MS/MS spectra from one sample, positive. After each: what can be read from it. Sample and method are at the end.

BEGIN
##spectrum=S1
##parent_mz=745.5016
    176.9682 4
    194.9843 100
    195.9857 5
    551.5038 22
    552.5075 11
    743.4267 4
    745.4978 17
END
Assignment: Tentative composition C38H75NaO10P+. tR 6.8 min.
Peak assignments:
- m/z 551.5038 C35H67O4+
- m/z 745.4978 C38H75NaO10P+ precursor

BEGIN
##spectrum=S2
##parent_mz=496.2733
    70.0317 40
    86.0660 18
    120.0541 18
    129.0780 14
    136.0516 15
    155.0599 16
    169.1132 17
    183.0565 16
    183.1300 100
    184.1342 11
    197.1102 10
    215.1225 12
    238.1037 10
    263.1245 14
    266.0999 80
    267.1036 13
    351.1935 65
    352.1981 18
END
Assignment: Formula: undetermined. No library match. tR 2.9 min.

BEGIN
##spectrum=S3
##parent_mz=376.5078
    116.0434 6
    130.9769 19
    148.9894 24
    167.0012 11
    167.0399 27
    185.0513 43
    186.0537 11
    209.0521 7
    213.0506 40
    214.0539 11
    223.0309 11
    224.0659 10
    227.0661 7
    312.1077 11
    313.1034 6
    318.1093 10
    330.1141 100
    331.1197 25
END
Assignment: Reads as inorganic or metal-containing ion. This scan alone may not settle the call. Estimated probability 0.78. tR 4.1 min.

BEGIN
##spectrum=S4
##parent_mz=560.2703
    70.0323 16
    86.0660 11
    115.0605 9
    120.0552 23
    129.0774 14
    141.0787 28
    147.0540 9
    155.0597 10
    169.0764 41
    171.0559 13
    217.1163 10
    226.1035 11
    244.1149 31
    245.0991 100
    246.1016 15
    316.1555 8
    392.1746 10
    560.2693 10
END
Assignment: Small ions: 169.0764 C11H9N2+, 120.0552 C6H6N3+. Formula: undetermined. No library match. tR 2.8 min.

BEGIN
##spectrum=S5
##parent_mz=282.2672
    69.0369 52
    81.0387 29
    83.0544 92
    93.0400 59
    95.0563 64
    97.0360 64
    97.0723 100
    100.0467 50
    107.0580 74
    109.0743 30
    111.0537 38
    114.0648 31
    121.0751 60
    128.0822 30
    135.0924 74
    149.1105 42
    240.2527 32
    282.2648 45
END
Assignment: Formula: undetermined. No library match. tR 6.0 min.

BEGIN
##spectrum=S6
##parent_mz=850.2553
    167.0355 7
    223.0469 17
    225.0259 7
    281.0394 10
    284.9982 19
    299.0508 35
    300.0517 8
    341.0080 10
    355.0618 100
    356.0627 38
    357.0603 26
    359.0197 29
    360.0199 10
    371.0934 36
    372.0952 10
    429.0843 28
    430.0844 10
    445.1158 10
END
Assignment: Tentative composition C42H44NO18+. Another ion of the same compound would help confirm this. Estimated probability 0.77. tR 7.6 min.
Peak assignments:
- m/z 223.0469 C10H9NO5+•
- m/z 357.0603 C18H13O8+
- m/z 360.0199 C12H10NO12+
- m/z 429.0843 C24H15NO7+•
- m/z 445.1158 C25H19NO7+•

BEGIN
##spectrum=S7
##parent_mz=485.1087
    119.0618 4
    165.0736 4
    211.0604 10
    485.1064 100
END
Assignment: Reads as siloxane background ion. This scan alone may not settle the call. Estimated probability 0.93. tR 5.8 min.

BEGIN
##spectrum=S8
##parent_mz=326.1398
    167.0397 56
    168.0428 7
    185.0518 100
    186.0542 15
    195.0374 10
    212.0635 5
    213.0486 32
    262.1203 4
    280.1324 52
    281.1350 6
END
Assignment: Ion C19H20NO4+, likely [M+H]+ of C19H19NO4; structure open. Some main peaks are unassigned, so the spectrum may be mixed. tR 4.6 min.

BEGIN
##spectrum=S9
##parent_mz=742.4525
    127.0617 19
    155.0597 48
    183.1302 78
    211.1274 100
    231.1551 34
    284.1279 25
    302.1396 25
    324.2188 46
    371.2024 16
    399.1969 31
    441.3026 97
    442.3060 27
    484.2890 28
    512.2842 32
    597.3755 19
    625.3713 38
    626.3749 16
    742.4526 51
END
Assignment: Tentative composition C38H60N7O8+. This spectrum alone may not be enough to confirm it. Estimated probability 0.59. tR 3.5 min.
Peak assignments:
- m/z 127.0617 C4H7N4O+
- m/z 155.0597 C10H7N2+
- m/z 284.1279 C17H18NO3+
- m/z 324.2188 C19H26N5+
- m/z 399.1969 C27H27O3+
- m/z 597.3755 C32H49N6O5+
- m/z 742.4526 C38H60N7O8+ precursor
Structure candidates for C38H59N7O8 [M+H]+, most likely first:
- CCC(C)C(NC(=O)C(NC(=O)C1CCCN1C(=O)C(Cc1ccccc1)NC(=O)C1CCCN1C(=O)CN)C(C)CC)C(=O)NC(C(=O)O)C(C)C: 13%
- CCC(C)C(NC(=O)C1CCCN1C(=O)C(Cc1ccccc1)NC(=O)C1CCCN1C(=O)CN)C(=O)NC(CC(C)C)C(=O)NC(C(=O)O)C(C)C: 7%
- none of these: 80%

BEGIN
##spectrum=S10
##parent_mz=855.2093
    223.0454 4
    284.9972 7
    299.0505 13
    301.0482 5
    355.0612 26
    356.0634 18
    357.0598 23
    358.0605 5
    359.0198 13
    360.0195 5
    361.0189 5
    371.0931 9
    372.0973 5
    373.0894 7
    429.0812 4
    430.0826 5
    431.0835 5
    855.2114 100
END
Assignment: Tentative composition C42H40NaO18+. This scan alone may not settle the call. Estimated probability 0.78. tR 7.6 min.
Peak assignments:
- m/z 223.0454 C7H11O8+
- m/z 301.0482 C17H10NaO4+
- m/z 357.0598 C18H13O8+
- m/z 361.0189 C16H9O10+
- m/z 372.0973 C21H17NaO5+•
- m/z 373.0894 C17H18NaO8+
- m/z 429.0812 C21H17O10+
- m/z 855.2114 C42H40NaO18+ precursor

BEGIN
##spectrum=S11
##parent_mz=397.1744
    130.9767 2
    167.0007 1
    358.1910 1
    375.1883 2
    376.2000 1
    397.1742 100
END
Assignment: Tentative composition C20H26N2NaO5+. This scan alone may not settle the call. tR 4.6 min.

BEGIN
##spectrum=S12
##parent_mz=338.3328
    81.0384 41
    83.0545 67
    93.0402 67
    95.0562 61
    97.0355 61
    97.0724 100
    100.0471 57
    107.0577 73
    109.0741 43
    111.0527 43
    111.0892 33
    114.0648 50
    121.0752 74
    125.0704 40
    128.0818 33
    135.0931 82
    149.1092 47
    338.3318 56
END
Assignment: Small ions: 128.0818 C5H10N3O+. Formula: undetermined. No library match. tR 6.8 min.

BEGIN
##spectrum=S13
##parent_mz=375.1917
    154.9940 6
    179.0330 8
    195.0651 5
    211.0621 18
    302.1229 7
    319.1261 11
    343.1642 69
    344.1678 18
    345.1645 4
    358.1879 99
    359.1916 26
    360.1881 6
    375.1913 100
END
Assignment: Tentative composition C20H27N2O5+. Another ion of the same compound would help confirm this. Estimated probability 0.64. tR 4.6 min.
Peak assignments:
- m/z 179.0330 C9H7O4+
- m/z 195.0651 C10H11O4+
- m/z 211.0621 C13H9NO2+•
- m/z 343.1642 C19H23N2O4+ (CH4O lost)
- m/z 358.1879 C20H26N2O4+•
- m/z 375.1913 C20H27N2O5+ precursor

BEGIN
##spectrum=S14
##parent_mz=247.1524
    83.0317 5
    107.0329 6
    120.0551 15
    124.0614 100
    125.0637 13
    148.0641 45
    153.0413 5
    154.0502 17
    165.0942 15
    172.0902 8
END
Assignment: Formula: undetermined. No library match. tR 6.1 min.

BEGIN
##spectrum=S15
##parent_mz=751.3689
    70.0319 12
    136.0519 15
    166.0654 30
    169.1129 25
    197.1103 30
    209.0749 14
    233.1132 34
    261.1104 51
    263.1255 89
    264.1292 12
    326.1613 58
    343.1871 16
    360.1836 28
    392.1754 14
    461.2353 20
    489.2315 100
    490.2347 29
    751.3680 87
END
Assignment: Tentative composition C38H51N6O10+. This spectrum alone may not be enough to confirm it. Estimated probability 0.67. tR 3.1 min.
Peak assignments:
- m/z 136.0519 C8H8O2+•
- m/z 166.0654 C12H8N+
- m/z 233.1132 C9H17N2O5+
- m/z 263.1255 C11H15N6O2+
- m/z 326.1613 C17H20N5O2+
- m/z 360.1836 C23H24N2O2+•
- m/z 392.1754 C26H22N3O+
- m/z 461.2353 C18H33N6O8+
- m/z 751.3680 C38H51N6O10+ precursor
Structure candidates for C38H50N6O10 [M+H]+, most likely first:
- CC(C)C(NC(=O)C1CCCN1C(=O)C(N)Cc1ccc(O)cc1)C(=O)NC(CCC(=O)O)C(=O)N1CCCC1C(=O)NC(Cc1ccccc1)C(=O)O: 49%
- none of these: 51%

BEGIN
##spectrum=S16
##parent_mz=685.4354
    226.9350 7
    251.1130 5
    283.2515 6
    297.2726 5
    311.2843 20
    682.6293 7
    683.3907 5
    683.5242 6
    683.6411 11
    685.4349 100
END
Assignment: Tentative composition C42H63NaO4P+. Another ion of the same compound would help confirm this. tR 8.2 min.

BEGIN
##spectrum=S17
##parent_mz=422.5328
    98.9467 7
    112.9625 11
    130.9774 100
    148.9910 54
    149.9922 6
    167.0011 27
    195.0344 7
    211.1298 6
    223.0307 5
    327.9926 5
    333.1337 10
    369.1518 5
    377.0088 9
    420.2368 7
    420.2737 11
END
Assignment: Reads as inorganic or metal-containing ion. Estimated probability 0.80. tR 4.3 min.

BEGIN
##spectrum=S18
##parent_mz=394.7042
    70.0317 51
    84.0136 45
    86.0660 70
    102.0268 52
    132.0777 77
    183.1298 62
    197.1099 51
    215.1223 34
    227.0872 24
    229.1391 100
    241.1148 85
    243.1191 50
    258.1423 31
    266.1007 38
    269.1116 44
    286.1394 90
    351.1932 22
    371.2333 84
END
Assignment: Formula: undetermined. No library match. tR 2.7 min.

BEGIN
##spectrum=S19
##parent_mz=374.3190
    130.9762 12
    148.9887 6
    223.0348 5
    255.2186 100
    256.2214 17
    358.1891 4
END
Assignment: Candidate ion formulas, none certain: C21H45NO2P+ (33% of fragment height). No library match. tR 4.9 min.

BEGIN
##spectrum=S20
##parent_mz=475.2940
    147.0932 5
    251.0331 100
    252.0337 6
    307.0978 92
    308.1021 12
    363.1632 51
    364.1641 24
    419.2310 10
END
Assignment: Tentative composition C26H35N8O+. Another ion of the same compound would help confirm this. Some main peaks are unassigned, so the spectrum may be mixed. tR 5.8 min.

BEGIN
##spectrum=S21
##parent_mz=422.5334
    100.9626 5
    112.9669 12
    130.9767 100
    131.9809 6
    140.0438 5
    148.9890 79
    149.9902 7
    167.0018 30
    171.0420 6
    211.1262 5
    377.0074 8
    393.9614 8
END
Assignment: Reads as inorganic or metal-containing ion. Estimated probability 0.80. tR 5.0 min.

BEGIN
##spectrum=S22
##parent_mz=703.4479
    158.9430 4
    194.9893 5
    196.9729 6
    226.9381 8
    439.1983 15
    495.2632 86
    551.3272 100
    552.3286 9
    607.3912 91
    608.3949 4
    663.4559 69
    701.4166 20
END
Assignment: Tentative composition C42H65NaO5P+. Estimated probability 0.87. tR 8.5 min.
Peak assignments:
- m/z 495.2632 C28H41NaO4P+
- m/z 607.3912 C38H56O4P+ (C4H9NaO lost)
- m/z 663.4559 C42H64O4P+ (HNaO lost)

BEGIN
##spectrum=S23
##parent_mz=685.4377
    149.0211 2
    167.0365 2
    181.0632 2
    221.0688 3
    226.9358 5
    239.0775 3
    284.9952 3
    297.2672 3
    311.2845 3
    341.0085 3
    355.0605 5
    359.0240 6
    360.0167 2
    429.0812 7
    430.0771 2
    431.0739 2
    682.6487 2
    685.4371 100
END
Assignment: Ion formula C42H63NaO4P+; adduct and structure open. Another ion of the same compound would help confirm this. tR 8.9 min.

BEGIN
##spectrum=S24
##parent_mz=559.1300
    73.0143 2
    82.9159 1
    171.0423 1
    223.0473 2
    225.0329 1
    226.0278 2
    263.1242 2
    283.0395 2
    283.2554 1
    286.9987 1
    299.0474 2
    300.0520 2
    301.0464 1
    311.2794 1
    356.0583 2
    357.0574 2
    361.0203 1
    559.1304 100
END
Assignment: Tentative composition C26H25ClN6NaO3S+. This scan alone may not settle the call. Estimated probability 0.69. tR 6.2 min.
Structure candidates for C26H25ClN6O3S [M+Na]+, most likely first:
- N#CCCN(C1CCCC1)S(=O)(=O)c1ccc(Nc2ncc3c(n2)-c2ccc(Cl)cc2NC(=O)C3)cc1: 8%
- [C-]#[N+]CCN(C1CCCC1)S(=O)(=O)c1ccc(Nc2ncc3c(n2)-c2ccc(Cl)cc2NC(=O)C3)cc1: 3%
- none of these: 89%

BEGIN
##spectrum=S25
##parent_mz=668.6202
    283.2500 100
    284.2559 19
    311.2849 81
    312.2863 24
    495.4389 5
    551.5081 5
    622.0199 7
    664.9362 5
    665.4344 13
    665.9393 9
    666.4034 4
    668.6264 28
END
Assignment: Tentative composition C41H82NO5+. This scan alone may not settle the call. tR 6.7 min.

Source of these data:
Source: Staphylococcus sp.
Acquired on: impact HD
This injection: medium: TSB; setting: human skin isolate; material: culture extract of skin isolate; extract: SPE HLB, 100% MeOH elution
Study: Human Skin Microbiome Isolates
Keywords: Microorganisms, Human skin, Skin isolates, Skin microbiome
